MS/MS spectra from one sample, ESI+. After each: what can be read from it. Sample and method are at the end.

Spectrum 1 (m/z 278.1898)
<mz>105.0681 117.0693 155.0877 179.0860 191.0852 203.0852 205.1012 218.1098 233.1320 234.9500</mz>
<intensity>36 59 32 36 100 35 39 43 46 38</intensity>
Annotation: The ion is C20H24N+. This scan alone may not settle the call. Observed at 0.5 min.

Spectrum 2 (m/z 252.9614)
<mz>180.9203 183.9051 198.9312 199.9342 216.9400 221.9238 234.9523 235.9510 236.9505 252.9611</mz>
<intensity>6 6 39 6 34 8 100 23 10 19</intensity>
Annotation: Reads as inorganic or metal-containing ion. Confidence 0.80. Observed at 0.7 min.

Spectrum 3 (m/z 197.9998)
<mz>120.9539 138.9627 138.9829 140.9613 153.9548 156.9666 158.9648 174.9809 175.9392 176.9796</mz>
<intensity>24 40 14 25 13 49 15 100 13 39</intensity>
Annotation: Reads as inorganic or metal-containing ion. Confidence 0.65. Observed at 0.7 min.

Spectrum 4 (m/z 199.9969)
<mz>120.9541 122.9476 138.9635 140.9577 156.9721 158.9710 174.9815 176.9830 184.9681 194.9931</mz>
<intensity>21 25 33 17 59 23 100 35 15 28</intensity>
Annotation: Reads as inorganic or metal-containing ion. Confidence 0.65. Observed at 0.8 min.

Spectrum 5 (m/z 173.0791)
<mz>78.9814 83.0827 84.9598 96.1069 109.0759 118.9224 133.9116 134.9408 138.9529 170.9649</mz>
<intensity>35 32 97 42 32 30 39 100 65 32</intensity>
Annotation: Small ions: 109.0759 C6H9N2+. Observed at 0.9 min.

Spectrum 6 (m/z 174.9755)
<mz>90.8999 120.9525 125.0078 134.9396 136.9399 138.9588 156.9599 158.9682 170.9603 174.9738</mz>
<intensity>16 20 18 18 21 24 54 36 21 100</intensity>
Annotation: Reads as inorganic or metal-containing ion. Confidence 0.65. Observed at 1.1 min.

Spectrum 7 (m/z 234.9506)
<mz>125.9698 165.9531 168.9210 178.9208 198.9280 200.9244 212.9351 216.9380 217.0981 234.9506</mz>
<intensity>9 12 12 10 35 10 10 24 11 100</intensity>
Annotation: Reads as inorganic or metal-containing ion. Confidence 0.65. Observed at 1.2 min.

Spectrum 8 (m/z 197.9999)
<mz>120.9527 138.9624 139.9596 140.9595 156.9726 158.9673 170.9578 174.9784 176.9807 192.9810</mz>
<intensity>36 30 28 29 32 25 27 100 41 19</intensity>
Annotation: Reads as inorganic or metal-containing ion. Confidence 0.65. Observed at 1.2 min.

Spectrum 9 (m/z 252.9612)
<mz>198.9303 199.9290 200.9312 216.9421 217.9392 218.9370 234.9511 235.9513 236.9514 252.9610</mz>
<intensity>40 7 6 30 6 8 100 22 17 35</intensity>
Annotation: Reads as inorganic or metal-containing ion. Confidence 0.80. Observed at 1.2 min.

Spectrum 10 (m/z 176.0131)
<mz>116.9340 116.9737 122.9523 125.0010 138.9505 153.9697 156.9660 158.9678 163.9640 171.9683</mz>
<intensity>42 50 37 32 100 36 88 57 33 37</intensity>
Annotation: Reads as inorganic or metal-containing ion. Confidence 0.65. Observed at 1.3 min.

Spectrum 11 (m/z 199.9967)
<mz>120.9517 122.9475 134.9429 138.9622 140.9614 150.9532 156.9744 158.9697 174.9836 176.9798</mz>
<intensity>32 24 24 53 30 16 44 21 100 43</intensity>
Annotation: Reads as inorganic or metal-containing ion. This scan alone may not settle the call. Confidence 0.78. Observed at 1.4 min.

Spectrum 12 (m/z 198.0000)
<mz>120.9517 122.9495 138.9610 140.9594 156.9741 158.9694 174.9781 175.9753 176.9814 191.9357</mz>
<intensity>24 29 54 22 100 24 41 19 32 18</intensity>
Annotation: Reads as inorganic or metal-containing ion. Confidence 0.65. Observed at 1.6 min.

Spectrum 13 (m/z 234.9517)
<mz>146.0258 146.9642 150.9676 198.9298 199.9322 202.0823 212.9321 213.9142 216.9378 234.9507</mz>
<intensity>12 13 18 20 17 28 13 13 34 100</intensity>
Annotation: Reads as inorganic or metal-containing ion. Confidence 0.65. Observed at 1.7 min.

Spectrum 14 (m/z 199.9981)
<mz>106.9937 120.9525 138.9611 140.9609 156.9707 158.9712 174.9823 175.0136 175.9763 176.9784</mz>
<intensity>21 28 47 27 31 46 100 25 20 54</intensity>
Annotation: Reads as inorganic or metal-containing ion. Confidence 0.65. Observed at 1.9 min.

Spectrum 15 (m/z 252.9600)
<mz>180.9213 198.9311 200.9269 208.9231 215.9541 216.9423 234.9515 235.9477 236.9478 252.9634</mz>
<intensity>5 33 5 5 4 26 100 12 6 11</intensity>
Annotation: Reads as inorganic or metal-containing ion. Confidence 0.80. Observed at 1.9 min.

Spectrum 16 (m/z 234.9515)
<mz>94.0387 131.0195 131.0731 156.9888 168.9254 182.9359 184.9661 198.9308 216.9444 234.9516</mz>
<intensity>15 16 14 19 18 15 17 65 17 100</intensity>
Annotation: Reads as inorganic or metal-containing ion. Confidence 0.65. Observed at 2.2 min.

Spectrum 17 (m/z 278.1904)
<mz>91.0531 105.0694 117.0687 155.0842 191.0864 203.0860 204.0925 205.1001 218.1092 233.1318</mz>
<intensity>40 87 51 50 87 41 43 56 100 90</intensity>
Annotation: The ion is C20H24N+. This scan alone may not settle the call. Confidence 0.98. Observed at 2.2 min.
Peak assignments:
m/z 91.0531 C7H7+ (C13H17N lost)
m/z 105.0694 C8H9+ (C12H15N lost)
m/z 117.0687 C9H9+ (C11H15N lost)
m/z 204.0925 C16H12+•
m/z 205.1001 C16H13+ (C4H11N lost)
m/z 218.1092 C17H14+•
m/z 233.1318 C18H17+ (C2H7N lost)

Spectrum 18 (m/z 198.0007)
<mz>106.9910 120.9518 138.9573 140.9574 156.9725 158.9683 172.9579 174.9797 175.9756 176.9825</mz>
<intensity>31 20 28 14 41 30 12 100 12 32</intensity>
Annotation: Reads as inorganic or metal-containing ion. Confidence 0.65. Observed at 2.5 min.

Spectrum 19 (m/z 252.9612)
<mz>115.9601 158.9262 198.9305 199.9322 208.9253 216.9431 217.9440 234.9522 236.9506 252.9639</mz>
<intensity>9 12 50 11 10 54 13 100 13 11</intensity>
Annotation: Reads as inorganic or metal-containing ion. Confidence 0.65. Observed at 2.5 min.

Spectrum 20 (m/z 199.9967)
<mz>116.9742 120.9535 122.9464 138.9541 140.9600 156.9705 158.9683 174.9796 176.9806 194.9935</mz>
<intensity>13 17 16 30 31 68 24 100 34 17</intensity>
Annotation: Reads as inorganic or metal-containing ion. Confidence 0.65. Observed at 2.6 min.

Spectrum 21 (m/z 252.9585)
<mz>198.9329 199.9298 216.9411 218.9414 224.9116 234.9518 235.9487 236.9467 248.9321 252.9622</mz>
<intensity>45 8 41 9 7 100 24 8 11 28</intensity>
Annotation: Reads as inorganic or metal-containing ion. Confidence 0.65. Observed at 2.6 min.

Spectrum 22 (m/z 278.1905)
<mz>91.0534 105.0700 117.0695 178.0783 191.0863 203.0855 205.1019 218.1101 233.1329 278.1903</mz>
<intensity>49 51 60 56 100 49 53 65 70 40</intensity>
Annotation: The ion is C20H24N+. Observed at 2.8 min.

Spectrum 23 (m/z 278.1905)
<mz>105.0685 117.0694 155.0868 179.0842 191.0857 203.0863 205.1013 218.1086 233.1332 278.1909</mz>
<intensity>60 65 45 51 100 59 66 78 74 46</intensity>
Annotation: The ion is C20H24N+. This scan alone may not settle the call. Confidence 0.98. Observed at 3.3 min.
Peak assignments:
m/z 117.0694 C9H9+ (C11H15N lost)
m/z 179.0842 C14H11+ (C6H13N lost)
m/z 191.0857 C15H11+ (C5H13N lost)
m/z 205.1013 C16H13+ (C4H11N lost)
m/z 218.1086 C17H14+•
m/z 278.1909 C20H24N+ precursor

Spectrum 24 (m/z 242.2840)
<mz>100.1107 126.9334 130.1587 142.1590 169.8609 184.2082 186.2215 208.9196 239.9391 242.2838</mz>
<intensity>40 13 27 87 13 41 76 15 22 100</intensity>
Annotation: The ion is C16H36N+. Observed at 4.8 min.

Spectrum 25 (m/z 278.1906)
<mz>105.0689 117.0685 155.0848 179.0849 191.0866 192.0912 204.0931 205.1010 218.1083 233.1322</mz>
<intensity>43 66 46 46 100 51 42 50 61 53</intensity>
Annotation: The ion is C20H24N+. Class: Dibenzocycloheptenes. This scan alone may not settle the call. Confidence 0.98. Observed at 4.9 min.
Peak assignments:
m/z 105.0689 C8H9+ (C12H15N lost)
m/z 155.0848 C12H11+ (C8H13N lost)
m/z 179.0849 C14H11+ (C6H13N lost)
m/z 204.0931 C16H12+•
m/z 205.1010 C16H13+ (C4H11N lost)
m/z 218.1083 C17H14+•
m/z 233.1322 C18H17+ (C2H7N lost)

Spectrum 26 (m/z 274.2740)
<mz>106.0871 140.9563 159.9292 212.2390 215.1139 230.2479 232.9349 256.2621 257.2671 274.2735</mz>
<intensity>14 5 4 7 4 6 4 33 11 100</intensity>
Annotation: The ion is C16H36NO2+. Observed at 5.2 min.

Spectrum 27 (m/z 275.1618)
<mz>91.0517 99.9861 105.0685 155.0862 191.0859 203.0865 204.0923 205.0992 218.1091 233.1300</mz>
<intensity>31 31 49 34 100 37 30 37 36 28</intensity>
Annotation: Unknown. Observed at 6.0 min.

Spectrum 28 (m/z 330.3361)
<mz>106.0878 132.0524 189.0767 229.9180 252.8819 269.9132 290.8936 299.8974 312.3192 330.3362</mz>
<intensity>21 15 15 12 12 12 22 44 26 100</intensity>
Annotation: Best ion formula, uncertain: C20H44NO2+. This scan alone may not settle the call. Much of the strong signal is not assigned to this ion. Observed at 6.5 min.

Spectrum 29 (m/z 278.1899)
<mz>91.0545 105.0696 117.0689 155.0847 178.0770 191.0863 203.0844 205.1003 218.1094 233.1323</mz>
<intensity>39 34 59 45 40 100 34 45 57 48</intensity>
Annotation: The ion is C20H24N+. Class: Dibenzocycloheptenes. Confidence 1.00. Observed at 6.5 min.
Peak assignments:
m/z 91.0545 C7H7+ (C13H17N lost)
m/z 105.0696 C8H9+ (C12H15N lost)
m/z 117.0689 C9H9+ (C11H15N lost)
m/z 155.0847 C12H11+ (C8H13N lost)
m/z 178.0770 C14H10+•
m/z 205.1003 C16H13+ (C4H11N lost)
m/z 218.1094 C17H14+•
m/z 233.1323 C18H17+ (C2H7N lost)

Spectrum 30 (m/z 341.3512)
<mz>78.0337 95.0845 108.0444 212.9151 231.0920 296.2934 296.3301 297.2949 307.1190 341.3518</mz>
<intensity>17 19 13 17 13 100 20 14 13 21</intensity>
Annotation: Neutral losses: CH3NO to 296.3301, C2H7N to 296.2934. Small ions: 108.0444 C6H6NO+, 78.0337 C5H4N+. Observed at 6.6 min.

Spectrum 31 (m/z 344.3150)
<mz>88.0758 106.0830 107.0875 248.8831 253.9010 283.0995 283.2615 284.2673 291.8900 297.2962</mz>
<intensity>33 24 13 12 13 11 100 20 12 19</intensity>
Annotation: The ion is C20H42NO3+. This scan alone may not settle the call. Much of the strong signal is not assigned to this ion. Observed at 6.7 min.

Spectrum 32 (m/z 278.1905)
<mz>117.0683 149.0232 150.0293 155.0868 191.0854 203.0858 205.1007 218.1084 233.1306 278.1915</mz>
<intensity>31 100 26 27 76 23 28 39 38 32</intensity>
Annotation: The ion is C20H24N+. This scan alone may not settle the call. Observed at 7.2 min.

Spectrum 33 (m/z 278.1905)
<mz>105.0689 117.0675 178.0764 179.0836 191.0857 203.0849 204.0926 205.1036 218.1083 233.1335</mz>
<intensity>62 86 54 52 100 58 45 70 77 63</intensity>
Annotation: The ion is C20H24N+. This scan alone may not settle the call. Observed at 7.9 min.

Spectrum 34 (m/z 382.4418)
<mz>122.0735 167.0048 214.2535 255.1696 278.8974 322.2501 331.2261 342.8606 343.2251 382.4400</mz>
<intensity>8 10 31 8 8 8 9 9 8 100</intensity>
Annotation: Best ion formula, uncertain: C26H56N+. This scan alone may not settle the call. Observed at 8.2 min.

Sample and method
MS platform: maXis
Method: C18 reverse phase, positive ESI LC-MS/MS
Run type: blank
